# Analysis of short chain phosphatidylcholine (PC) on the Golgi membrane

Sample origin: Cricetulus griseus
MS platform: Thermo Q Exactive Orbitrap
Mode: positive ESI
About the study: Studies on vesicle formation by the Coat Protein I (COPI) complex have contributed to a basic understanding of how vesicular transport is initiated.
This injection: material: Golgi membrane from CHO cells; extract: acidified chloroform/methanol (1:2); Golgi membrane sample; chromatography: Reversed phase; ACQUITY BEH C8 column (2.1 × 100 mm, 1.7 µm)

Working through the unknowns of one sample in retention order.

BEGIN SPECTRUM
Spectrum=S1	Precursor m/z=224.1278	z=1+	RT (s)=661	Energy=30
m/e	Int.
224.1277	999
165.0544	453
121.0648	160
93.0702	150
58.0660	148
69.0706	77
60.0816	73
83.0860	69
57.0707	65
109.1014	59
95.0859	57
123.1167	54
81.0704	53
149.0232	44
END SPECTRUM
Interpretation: Best ion formula, uncertain: C12H18NO3+. (p = 0.88).
Peaks:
57.0707 C4H9+ loss of C8H9NO3
58.0660 C3H8N+ loss of C9H10O3
60.0816 C3H10N+ loss of C9H8O3
69.0706 C5H9+ loss of C7H9NO3
81.0704 C6H9+ loss of C6H9NO3
83.0860 C6H11+ loss of C6H7NO3
93.0702 C7H9+ loss of C5H9NO3
95.0859 C7H11+ loss of C5H7NO3
109.1014 C8H13+ loss of C4H5NO3
121.0648 C8H9O+ loss of C4H9NO2
165.0544 C9H9O3+ loss of C3H9N
224.1277 precursor

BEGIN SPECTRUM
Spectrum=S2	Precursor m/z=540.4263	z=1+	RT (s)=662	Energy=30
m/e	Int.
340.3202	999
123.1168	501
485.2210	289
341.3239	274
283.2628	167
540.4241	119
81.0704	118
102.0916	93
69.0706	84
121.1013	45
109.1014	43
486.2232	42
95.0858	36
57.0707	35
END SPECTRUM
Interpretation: Ion formula C31H58NO6+; adduct and structure open. This scan alone may not settle the call.

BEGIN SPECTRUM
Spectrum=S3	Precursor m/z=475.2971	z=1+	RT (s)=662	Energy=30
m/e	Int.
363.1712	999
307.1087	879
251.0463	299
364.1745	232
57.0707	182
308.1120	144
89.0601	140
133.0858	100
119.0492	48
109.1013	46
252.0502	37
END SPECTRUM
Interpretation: C28H44O4P+; most likely C28H43O4P as [M+H]+. No structure assigned.
